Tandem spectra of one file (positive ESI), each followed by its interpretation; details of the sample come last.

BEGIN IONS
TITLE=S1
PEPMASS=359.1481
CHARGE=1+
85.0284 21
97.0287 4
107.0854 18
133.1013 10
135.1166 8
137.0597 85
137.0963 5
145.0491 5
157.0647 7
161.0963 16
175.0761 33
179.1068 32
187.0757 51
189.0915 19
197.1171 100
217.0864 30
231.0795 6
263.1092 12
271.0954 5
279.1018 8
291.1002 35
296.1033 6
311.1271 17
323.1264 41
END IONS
[M+H]+ of C20H22O6; a weak lead is pinoresinol, COc1cc(C2OCC3C(c4ccc(O)c(OC)c4)OCC23)ccc1O or something close to it. Confidence 0.67. Retention time: 116 s.
Peak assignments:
  m/z 311.1271 C19H19O4+
  m/z 279.1018 C18H15O3+
  m/z 231.0795 C17H11O+
  m/z 217.0864 C13H13O3+
  m/z 197.1171 C11H17O3+
  m/z 189.0915 C12H13O2+
  m/z 187.0757 C12H11O2+
  m/z 179.1068 C11H15O2+
  m/z 175.0761 C11H11O2+
  m/z 161.0963 C11H13O+
  m/z 157.0647 C11H9O+
  m/z 145.0491 C6H9O4+
  m/z 137.0963 C9H13O+
  m/z 137.0597 C8H9O2+
  m/z 135.1166 C10H15+
  m/z 133.1013 C10H13+
  m/z 107.0854 C8H11+
  m/z 85.0284 C4H5O2+

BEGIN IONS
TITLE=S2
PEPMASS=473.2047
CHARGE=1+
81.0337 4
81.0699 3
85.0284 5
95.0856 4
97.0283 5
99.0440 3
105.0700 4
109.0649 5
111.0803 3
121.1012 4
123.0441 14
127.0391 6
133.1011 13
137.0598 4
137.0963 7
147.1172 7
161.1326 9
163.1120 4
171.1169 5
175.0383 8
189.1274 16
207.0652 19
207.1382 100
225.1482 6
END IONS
Tentative composition C22H33O11+. A better scan would help confirm this. Confidence 0.75. Retention time: 153 s.
Peak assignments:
  m/z 225.1482 C13H21O3+
  m/z 207.1382 C13H19O2+
  m/z 207.0652 C11H11O4+
  m/z 189.1274 C13H17O+
  m/z 175.0383 C10H7O3+
  m/z 171.1169 C13H15+
  m/z 161.1326 C12H17+
  m/z 147.1172 C11H15+
  m/z 137.0963 C9H13O+
  m/z 137.0598 C8H9O2+
  m/z 133.1011 C10H13+
  m/z 127.0391 C6H7O3+
  m/z 123.0441 C7H7O2+
  m/z 121.1012 C9H13+
  m/z 109.0649 C7H9O+
  m/z 105.0700 C8H9+
  m/z 97.0283 C5H5O2+
  m/z 95.0856 C7H11+
  m/z 85.0284 C4H5O2+

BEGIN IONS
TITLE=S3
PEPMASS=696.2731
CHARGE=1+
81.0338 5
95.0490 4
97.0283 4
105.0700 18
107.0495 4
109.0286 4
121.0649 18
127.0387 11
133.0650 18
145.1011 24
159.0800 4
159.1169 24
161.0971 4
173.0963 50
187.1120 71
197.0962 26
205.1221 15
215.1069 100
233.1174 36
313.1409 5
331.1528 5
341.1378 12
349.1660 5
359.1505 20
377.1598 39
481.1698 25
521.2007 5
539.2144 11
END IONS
Low-mass fragments fit 159.1169 C12H15+, 145.1011 C11H13+, 121.0649 C8H9O+, 105.0700 C8H9+. Retention time: 158 s.

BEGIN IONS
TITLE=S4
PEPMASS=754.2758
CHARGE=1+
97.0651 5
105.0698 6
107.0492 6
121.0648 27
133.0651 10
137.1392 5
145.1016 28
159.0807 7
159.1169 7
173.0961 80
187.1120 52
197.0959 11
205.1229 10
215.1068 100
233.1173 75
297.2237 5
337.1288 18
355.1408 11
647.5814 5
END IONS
Ranked ion formulas (unconfirmed): C31H48NO20+ 0.83. Under C31H48NO20+: main product ions: 337.1288 C17H21O7+, 233.1173 C14H17O3+, 215.1068 C14H15O2+, 205.1229 C13H17O2+, 197.0959 C14H13O+, 187.1120 C13H15O+, 173.0961 C12H13O+, 159.1169 C12H15+, 159.0807 C11H11O+, 145.1016 C11H13+, 133.0651 C9H9O+, 121.0648 C8H9O+, 107.0492 C7H7O+, 105.0698 C8H9+, 97.0651 C6H9O+. Retention time: 178 s.

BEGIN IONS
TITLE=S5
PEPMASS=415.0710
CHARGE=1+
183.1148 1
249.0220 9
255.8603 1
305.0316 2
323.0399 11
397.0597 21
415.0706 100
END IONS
Ranked ion formulas (unconfirmed): C18H15N4O6S+ 0.22. Losses from the precursor: H2O to 397.0597. Retention time: 189 s.

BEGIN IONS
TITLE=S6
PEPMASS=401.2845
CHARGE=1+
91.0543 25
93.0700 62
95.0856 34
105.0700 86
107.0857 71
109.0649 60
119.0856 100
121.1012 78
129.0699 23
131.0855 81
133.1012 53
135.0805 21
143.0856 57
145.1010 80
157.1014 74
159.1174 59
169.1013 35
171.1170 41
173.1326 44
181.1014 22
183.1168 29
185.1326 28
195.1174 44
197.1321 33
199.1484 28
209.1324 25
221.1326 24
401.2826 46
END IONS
Ranked ion formulas (unconfirmed): C29H37O+ 0.89. Under C29H37O+: fragments: 221.1326 C17H17+, 209.1324 C16H17+, 199.1484 C15H19+, 197.1321 C15H17+, 195.1174 C15H15+, 185.1326 C14H17+, 183.1168 C14H15+, 181.1014 C14H13+, 173.1326 C13H17+, 171.1170 C13H15+, 169.1013 C13H13+, 159.1174 C12H15+, 157.1014 C12H13+, 145.1010 C11H13+, 143.0856 C11H11+, 135.0805 C9H11O+, 133.1012 C10H13+, 131.0855 C10H11+, 129.0699 C10H9+, 121.1012 C9H13+, 119.0856 C9H11+, 109.0649 C7H9O+, 107.0857 C8H11+, 105.0700 C8H9+, 95.0856 C7H11+, 93.0700 C7H9+, 91.0543 C7H7+. Retention time: 312 s.

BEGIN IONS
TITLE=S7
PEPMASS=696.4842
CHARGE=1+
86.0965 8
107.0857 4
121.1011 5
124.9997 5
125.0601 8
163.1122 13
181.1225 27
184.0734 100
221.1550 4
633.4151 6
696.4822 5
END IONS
Low-mass fragments fit 163.1122 C11H15O+, 125.0601 C7H9O2+, 121.1011 C9H13+, 86.0965 C5H12N+. Retention time: 314 s.

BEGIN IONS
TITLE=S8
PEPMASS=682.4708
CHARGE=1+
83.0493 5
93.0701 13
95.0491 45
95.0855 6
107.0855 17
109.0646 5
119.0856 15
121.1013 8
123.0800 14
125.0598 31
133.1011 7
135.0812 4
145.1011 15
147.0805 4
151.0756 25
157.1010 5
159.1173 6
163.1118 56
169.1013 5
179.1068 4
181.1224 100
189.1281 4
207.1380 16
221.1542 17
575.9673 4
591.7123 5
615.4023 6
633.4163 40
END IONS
Ranked ion formulas (unconfirmed): C41H64NO7+ 0.16; C38H68NO7S+ 0.08. Low-mass fragments fit 169.1013 C13H13+, 163.1118 C11H15O+, 159.1173 C12H15+, 145.1011 C11H13+, 133.1011 C10H13+, 125.0598 C7H9O2+, 121.1013 C9H13+, 119.0856 C9H11+, 107.0855 C8H11+, 95.0855 C7H11+, 95.0491 C6H7O+, 93.0701 C7H9+, 83.0493 C5H7O+. Retention time: 314 s.

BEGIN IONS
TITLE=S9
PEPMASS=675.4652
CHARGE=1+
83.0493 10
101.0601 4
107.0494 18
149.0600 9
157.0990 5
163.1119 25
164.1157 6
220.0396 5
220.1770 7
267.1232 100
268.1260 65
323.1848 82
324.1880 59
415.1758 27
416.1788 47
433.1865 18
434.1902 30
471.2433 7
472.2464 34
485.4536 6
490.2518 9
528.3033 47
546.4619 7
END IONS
Tentative composition C39H64NO8+. What was isolated is the M+1 isotope of that ion. Confidence 0.60. Retention time: 336 s.

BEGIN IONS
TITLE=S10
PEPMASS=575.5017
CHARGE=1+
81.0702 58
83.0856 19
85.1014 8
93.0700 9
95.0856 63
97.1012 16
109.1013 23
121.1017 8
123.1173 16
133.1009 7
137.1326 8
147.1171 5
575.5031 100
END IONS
Tentative composition C37H67O4+. The call may need more than this one scan. Confidence 0.65. Retention time: 360 s.
Peak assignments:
  m/z 575.5031 precursor
  m/z 147.1171 C11H15+
  m/z 137.1326 C10H17+
  m/z 133.1009 C10H13+
  m/z 123.1173 C9H15+
  m/z 121.1017 C9H13+
  m/z 109.1013 C8H13+
  m/z 97.1012 C7H13+
  m/z 95.0856 C7H11+
  m/z 93.0700 C7H9+
  m/z 85.1014 C6H13+
  m/z 83.0856 C6H11+
  m/z 81.0702 C6H9+

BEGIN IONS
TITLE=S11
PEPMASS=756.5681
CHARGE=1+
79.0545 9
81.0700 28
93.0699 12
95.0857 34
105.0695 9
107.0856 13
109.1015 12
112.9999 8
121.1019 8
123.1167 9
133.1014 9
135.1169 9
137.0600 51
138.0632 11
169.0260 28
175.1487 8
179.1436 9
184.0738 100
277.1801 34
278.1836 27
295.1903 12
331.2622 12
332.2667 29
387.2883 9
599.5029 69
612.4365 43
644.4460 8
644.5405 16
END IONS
Low-mass fragments fit 135.1169 C10H15+, 133.1014 C10H13+, 123.1167 C9H15+, 121.1019 C9H13+, 109.1015 C8H13+, 107.0856 C8H11+, 105.0695 C8H9+, 95.0857 C7H11+, 93.0699 C7H9+, 81.0700 C6H9+, 79.0545 C6H7+. Retention time: 389 s.

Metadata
Sample origin: Cucumis melo (melon)
Mass spectrometer: Q Exactive
Material: leaves
Time: 5 days
Treatment: untreated control
Title: bacterized leaves
Tags: Leaves changes after bacterization
Accession: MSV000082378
